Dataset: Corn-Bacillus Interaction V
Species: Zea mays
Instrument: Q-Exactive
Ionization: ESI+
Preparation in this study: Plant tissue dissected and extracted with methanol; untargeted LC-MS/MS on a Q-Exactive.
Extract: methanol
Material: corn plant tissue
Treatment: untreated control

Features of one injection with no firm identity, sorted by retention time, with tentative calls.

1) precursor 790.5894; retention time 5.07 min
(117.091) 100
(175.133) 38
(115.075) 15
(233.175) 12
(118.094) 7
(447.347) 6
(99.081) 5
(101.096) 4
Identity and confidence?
[M+NH4]+ of C39H80O14, probably CC(O)COC(C)COC(C)COC(C)COC(C)COC(C)COC(C)COC(C)COC(C)COC(C)COC(C)COC(C)COC(C)CO. (p = 0.76).
Chance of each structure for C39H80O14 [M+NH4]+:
CC(O)COC(C)COC(C)COC(C)COC(C)COC(C)COC(C)COC(C)COC(C)COC(C)COC(C)COC(C)COC(C)CO: 76%
not listed: 24%
Fragment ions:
m/z 99.081 C6H11O+
m/z 101.096 C6H13O+
m/z 115.075 C6H11O2+
m/z 117.091 C6H13O2+
m/z 175.133 C9H19O3+
m/z 233.175 C12H25O4+

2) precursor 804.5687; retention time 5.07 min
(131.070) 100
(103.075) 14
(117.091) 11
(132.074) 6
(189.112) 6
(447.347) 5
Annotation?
C39H82NO15+; most likely C39H78O15 as [M+NH4]+. No structure assigned. (p = 0.77).
Chance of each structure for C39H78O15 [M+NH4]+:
CC(O)COC(C)COC(C)COC(C)COC(C)COC(C)COC(C)COC(C)COC(C)COC(C)COC(C)COC(C)COC(C)C(=O)O (in silico): 7%
CC(O)COC(C)COC(C)COC(C)COC(C)COC(C)COC(C)COC(C)COC(C)COC(C)COC(C)COC(C)COCCC(=O)O: 6%
not listed: 87%
Fragment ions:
m/z 103.075 C5H11O2+
m/z 117.091 C6H13O2+
m/z 131.070 C6H11O3+
m/z 189.112 C9H17O4+

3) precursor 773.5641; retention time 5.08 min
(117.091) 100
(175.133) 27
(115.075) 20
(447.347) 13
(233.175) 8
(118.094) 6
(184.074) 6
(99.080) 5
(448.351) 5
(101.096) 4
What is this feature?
Tentatively CC(O)COC(C)COC(C)COC(C)COC(C)COC(C)COC(C)COC(C)COC(C)COC(C)COC(C)COC(C)COC(C)CO (C39H80O14, [M+H]+). (p = 0.65).
Chance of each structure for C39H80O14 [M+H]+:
CC(O)COC(C)COC(C)COC(C)COC(C)COC(C)COC(C)COC(C)COC(C)COC(C)COC(C)COC(C)COC(C)CO: 65%
not listed: 35%
Fragment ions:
m/z 99.080 C6H11O+
m/z 101.096 C6H13O+
m/z 115.075 C6H11O2+
m/z 117.091 C6H13O2+
m/z 175.133 C9H19O3+
m/z 233.175 C12H25O4+

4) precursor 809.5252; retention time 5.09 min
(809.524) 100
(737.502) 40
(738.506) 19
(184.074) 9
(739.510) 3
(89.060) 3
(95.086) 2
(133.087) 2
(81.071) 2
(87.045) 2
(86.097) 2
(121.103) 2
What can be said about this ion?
C39H78NaO15+; most likely C39H78O15 as [M+Na]+. No structure assigned. This ion alone may not settle the call. (p = 0.72).
Fragment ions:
m/z 81.071 C6H9+
m/z 89.060 C4H9O2+
m/z 95.086 C7H11+
m/z 184.074 C9H12O4+•
m/z 809.524 C39H78NaO15+ (precursor)

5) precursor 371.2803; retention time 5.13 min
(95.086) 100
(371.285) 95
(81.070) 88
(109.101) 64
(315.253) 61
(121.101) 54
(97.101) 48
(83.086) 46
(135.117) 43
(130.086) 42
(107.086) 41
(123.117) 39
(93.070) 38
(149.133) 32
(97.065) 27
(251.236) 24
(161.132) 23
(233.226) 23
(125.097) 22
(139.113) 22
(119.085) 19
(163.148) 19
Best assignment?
Fragments with one fitting formula: 163.148 C12H19+, 161.132 C12H17+, 149.133 C11H17+, 135.117 C10H15+, 125.097 C8H13O+, 123.117 C9H15+, 121.101 C9H13+, 119.085 C9H11+, 109.101 C8H13+, 107.086 C8H11+, 97.101 C7H13+, 97.065 C6H9O+, 95.086 C7H11+, 93.070 C7H9+, 83.086 C6H11+, 81.070 C6H9+.

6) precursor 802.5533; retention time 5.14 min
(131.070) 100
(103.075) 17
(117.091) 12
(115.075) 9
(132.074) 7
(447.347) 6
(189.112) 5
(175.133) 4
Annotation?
Fragments with one fitting formula: 131.070 C6H11O3+, 117.091 C6H13O2+, 115.075 C6H11O2+.

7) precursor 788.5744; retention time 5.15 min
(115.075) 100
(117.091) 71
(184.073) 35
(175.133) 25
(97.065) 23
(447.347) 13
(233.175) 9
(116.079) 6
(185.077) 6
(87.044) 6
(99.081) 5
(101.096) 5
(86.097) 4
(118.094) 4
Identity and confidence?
Fragments with one fitting formula: 117.091 C6H13O2+, 115.075 C6H11O2+, 97.065 C6H9O+, 87.044 C4H7O2+.

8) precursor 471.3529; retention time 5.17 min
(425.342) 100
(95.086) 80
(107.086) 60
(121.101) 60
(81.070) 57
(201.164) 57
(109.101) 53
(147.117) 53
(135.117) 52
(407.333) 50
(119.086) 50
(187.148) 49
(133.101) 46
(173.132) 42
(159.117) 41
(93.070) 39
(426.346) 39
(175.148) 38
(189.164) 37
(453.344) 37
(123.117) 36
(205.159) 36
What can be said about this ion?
Fragments with one fitting formula: 173.132 C13H17+, 159.117 C12H15+, 147.117 C11H15+, 135.117 C10H15+, 133.101 C10H13+, 123.117 C9H15+, 121.101 C9H13+, 119.086 C9H11+, 109.101 C8H13+, 107.086 C8H11+, 95.086 C7H11+, 93.070 C7H9+, 81.070 C6H9+.

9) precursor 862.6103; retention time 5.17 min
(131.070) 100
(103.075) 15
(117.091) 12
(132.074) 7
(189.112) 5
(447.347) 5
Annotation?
Tentative composition C42H88NO16+. (p = 0.57).
Chance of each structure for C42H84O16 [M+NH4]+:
CC(O)COC(C)COC(C)COC(C)COC(C)COC(C)COC(C)COC(C)COC(C)COC(C)COC(C)COC(C)COC(C)COC(C)C(=O)O (in silico): 8%
CC(O)COC(C)COC(C)COC(C)COC(C)COC(C)COC(C)COC(C)COC(C)COC(C)COC(C)COC(C)COC(C)COCCC(=O)O: 5%
not listed: 87%
Fragment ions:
m/z 103.075 C5H11O2+
m/z 117.091 C6H13O2+
m/z 131.070 C6H11O3+
m/z 189.112 C9H17O4+
m/z 447.347 C28H47O4+

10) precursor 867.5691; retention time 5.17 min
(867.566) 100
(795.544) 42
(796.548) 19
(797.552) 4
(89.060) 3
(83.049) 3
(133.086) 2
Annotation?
Tentative composition C43H84N2O13P+. This ion alone may not settle the call.

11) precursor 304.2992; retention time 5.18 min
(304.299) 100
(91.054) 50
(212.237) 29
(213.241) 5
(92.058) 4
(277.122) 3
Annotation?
Likely Benzododecinium, CCCCCCCCCCCC[N+](C)(C)Cc1ccccc1 or a close isomer (C21H38N, [M]+). (p = 0.78).
Chance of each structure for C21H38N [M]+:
Benzododecinium, CCCCCCCCCCCC[N+](C)(C)Cc1ccccc1: 78%
not listed: 22%
Fragment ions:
m/z 91.054 C7H7+
m/z 212.237 C14H30N+ (loss of C7H8)
m/z 304.299 C21H38N+ (precursor)

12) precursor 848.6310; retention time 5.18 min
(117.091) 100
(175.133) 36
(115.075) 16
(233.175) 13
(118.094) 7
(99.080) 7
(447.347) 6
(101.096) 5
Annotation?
[M+NH4]+ of C42H86O15, probably CC(O)COC(C)COC(C)COC(C)COC(C)COC(C)COC(C)COC(C)COC(C)COC(C)COC(C)COC(C)COC(C)COC(C)CO. (p = 0.78).
Chance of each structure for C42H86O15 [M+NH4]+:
CC(O)COC(C)COC(C)COC(C)COC(C)COC(C)COC(C)COC(C)COC(C)COC(C)COC(C)COC(C)COC(C)COC(C)CO: 78%
not listed: 22%
Fragment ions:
m/z 99.080 C6H11O+
m/z 101.096 C6H13O+
m/z 115.075 C6H11O2+
m/z 117.091 C6H13O2+
m/z 175.133 C9H19O3+
m/z 233.175 C12H25O4+
m/z 447.347 C28H47O4+

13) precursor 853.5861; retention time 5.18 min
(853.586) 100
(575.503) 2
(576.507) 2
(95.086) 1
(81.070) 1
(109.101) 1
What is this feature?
Composition C42H86NaO15+; not identified further. Likely class: Organooxygen compounds. This ion alone may not settle the call. (p = 0.92).
Fragment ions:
m/z 81.070 C6H9+
m/z 95.086 C7H11+
m/z 109.101 C8H13+
m/z 853.586 C42H86NaO15+ (precursor)

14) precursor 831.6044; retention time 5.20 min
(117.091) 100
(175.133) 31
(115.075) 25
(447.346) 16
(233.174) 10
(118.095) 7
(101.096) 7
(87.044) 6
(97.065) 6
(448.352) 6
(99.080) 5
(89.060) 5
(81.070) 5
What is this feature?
[M+H]+ of C42H86O15, probably CC(O)COC(C)COC(C)COC(C)COC(C)COC(C)COC(C)COC(C)COC(C)COC(C)COC(C)COC(C)COC(C)COC(C)CO. (p = 0.75).
Chance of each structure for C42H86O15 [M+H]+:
CC(O)COC(C)COC(C)COC(C)COC(C)COC(C)COC(C)COC(C)COC(C)COC(C)COC(C)COC(C)COC(C)COC(C)CO: 75%
not listed: 25%
Fragment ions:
m/z 81.070 C6H9+
m/z 87.044 C4H7O2+
m/z 89.060 C4H9O2+ (piece *COC(C)CO)
m/z 97.065 C6H9O+
m/z 99.080 C6H11O+
m/z 101.096 C6H13O+
m/z 115.075 C6H11O2+
m/z 117.091 C6H13O2+
m/z 175.133 C9H19O3+
m/z 233.174 C12H25O4+
m/z 447.346 C28H47O4+

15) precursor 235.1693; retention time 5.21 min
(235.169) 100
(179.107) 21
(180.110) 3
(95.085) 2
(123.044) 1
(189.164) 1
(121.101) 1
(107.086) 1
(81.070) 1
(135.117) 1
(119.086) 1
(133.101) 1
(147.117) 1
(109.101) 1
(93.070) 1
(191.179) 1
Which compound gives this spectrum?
[M+H]+ of C15H22O2, probably 3,5-Ditert-butyl-4-hydroxybenzaldehyde, CC(C)(C)c1cc(C=O)cc(C(C)(C)C)c1O. (p = 0.86).
Chance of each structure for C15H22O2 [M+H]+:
3,5-Ditert-butyl-4-hydroxybenzaldehyde, CC(C)(C)c1cc(C=O)cc(C(C)(C)C)c1O: 86%
3,5-Di-tert-butylsalicylaldehyde, CC(C)(C)c1cc(C=O)c(O)c(C(C)(C)C)c1: 5%
not listed: 9%
Fragment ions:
m/z 81.070 C6H9+
m/z 93.070 C7H9+
m/z 95.085 C7H11+
m/z 107.086 C8H11+
m/z 109.101 C8H13+
m/z 119.086 C9H11+
m/z 121.101 C9H13+
m/z 123.044 C7H7O2+
m/z 133.101 C10H13+
m/z 135.117 C10H15+
m/z 147.117 C11H15+ (loss of C4H8O2)
m/z 179.107 C11H15O2+ (piece *c1cc(C=O)cc(C(C)(C)C)c1O)
m/z 189.164 C14H21+ (loss of CH2O2)
m/z 191.179 C14H23+ (loss of CO2)
m/z 235.169 C15H23O2+ (precursor)

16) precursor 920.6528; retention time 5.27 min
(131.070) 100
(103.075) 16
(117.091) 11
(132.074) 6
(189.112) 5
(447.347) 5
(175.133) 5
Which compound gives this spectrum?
Tentative composition C45H94NO17+. (p = 0.66).
Chance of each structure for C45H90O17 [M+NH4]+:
CC(O)COC(C)COC(C)COC(C)COC(C)COC(C)COC(C)COC(C)COC(C)COC(C)COC(C)COC(C)COC(C)COC(C)COC(C)C(=O)O (in silico): 12%
CC(O)COC(C)COC(C)COC(C)COC(C)COC(C)COC(C)COC(C)COC(C)COC(C)COC(C)COC(C)COC(C)COC(C)COCCC(=O)O: 5%
not listed: 83%
Fragment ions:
m/z 103.075 C5H11O2+
m/z 117.091 C6H13O2+
m/z 131.070 C6H11O3+
m/z 175.133 C9H19O3+
m/z 189.112 C9H17O4+
m/z 447.347 C28H47O4+

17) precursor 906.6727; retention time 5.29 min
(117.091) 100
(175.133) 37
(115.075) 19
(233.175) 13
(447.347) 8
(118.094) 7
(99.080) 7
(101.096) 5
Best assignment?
[M+NH4]+ of C45H92O16, probably CC(O)COC(C)COC(C)COC(C)COC(C)COC(C)COC(C)COC(C)COC(C)COC(C)COC(C)COC(C)COC(C)COC(C)COC(C)CO. (p = 0.77).
Chance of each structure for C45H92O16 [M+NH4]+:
CC(O)COC(C)COC(C)COC(C)COC(C)COC(C)COC(C)COC(C)COC(C)COC(C)COC(C)COC(C)COC(C)COC(C)COC(C)CO: 77%
not listed: 23%
Fragment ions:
m/z 99.080 C6H11O+
m/z 101.096 C6H13O+
m/z 115.075 C6H11O2+
m/z 117.091 C6H13O2+
m/z 175.133 C9H19O3+
m/z 233.175 C12H25O4+
m/z 447.347 C28H47O4+

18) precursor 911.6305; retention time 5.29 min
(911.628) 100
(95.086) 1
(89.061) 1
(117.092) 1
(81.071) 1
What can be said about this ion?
[M+Na]+ of C45H92O16, probably CC(O)COC(C)COC(C)COC(C)COC(C)COC(C)COC(C)COC(C)COC(C)COC(C)COC(C)COC(C)COC(C)COC(C)COC(C)CO. This ion alone may not settle the call. (p = 0.72).
Fragment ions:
m/z 81.071 C6H9+
m/z 89.061 C4H9O2+ (piece *COC(C)CO)
m/z 95.086 C7H11+
m/z 911.628 C45H92NaO16+ (precursor)

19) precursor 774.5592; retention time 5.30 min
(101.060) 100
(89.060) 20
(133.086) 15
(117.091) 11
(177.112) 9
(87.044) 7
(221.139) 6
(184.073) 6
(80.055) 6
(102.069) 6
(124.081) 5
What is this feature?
Fragments with one fitting formula: 101.060 C5H9O2+, 89.060 C4H9O2+, 87.044 C4H7O2+. Often a marker: 89.060 (polyethylene glycol unit); isomers are possible.

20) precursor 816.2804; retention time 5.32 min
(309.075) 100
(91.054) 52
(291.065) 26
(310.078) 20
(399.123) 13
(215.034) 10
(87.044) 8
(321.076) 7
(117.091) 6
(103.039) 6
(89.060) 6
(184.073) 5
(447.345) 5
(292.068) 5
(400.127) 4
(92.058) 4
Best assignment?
Tentative composition C50H42NO10+. (p = 0.67).
Chance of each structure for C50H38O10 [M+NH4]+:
O=C(Cc1ccccc1)Oc1c(OC(=O)Cc2ccccc2)c(-c2ccc(O)cc2)c(OC(=O)Cc2ccccc2)c(OC(=O)Cc2ccccc2)c1-c1ccc(O)cc1: 45%
not listed: 55%
Fragment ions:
m/z 87.044 C4H7O2+
m/z 91.054 C7H7+
m/z 103.039 C4H7O3+
m/z 117.091 C6H13O2+
m/z 215.034 C12H7O4+
m/z 291.065 C18H11O4+
m/z 309.075 C18H13O5+
m/z 321.076 C19H13O5+
m/z 399.123 C25H19O5+

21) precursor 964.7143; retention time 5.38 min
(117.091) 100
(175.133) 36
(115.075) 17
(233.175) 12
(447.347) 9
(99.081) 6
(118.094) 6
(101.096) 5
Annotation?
[M+NH4]+ of C48H98O17, probably CC(O)COC(C)COC(C)COC(C)COC(C)COC(C)COC(C)COC(C)COC(C)COC(C)COC(C)COC(C)COC(C)COC(C)COC(C)COC(C)CO. (p = 0.75).
Chance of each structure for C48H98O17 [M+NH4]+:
CC(O)COC(C)COC(C)COC(C)COC(C)COC(C)COC(C)COC(C)COC(C)COC(C)COC(C)COC(C)COC(C)COC(C)COC(C)COC(C)CO: 75%
not listed: 25%
Fragment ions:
m/z 99.081 C6H11O+
m/z 101.096 C6H13O+
m/z 115.075 C6H11O2+
m/z 117.091 C6H13O2+
m/z 175.133 C9H19O3+
m/z 233.175 C12H25O4+
m/z 447.347 C28H47O4+

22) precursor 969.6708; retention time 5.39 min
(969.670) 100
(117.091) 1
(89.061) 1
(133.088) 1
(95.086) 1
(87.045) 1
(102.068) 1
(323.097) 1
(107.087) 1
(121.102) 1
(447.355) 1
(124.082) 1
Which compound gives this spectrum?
C48H98NaO17+; most likely C48H98O17 as [M+Na]+. No structure assigned. A better scan would help confirm this. (p = 0.74).
Chance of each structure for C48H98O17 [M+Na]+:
CCCCCCCCCCCCCCCCOCCOCCOCCOCCOCCOCCOCCOCCOCCOCCOCCOCCOCCOCCOCCOCCO: 34%
not listed: 66%
Fragment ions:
m/z 89.061 C4H9O2+
m/z 95.086 C7H11+
m/z 117.091 C6H13O2+
m/z 121.102 C9H13+
m/z 323.097 C12H19O10+
m/z 969.670 C48H98NaO17+ (precursor)
